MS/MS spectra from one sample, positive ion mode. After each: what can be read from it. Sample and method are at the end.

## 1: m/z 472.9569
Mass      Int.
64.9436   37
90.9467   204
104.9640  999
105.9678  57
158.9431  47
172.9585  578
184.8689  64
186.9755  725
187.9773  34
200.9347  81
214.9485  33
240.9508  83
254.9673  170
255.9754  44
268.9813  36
Reads as inorganic or metal-containing ion. Confidence 0.80. It comes off at 9.3 min.

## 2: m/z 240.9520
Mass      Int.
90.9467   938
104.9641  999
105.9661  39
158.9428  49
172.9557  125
Reads as inorganic or metal-containing ion. Confidence 0.80. It comes off at 9.3 min.

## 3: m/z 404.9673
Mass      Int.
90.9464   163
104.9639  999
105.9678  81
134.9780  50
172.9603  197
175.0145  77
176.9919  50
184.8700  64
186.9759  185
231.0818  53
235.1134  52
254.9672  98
Reads as inorganic or metal-containing ion. Confidence 0.80. It comes off at 9.1 min.

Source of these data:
MS platform: impact HD
Sample metadata: run type: blank
Data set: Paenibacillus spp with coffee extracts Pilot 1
Tags: Paenibacillus, Coffee
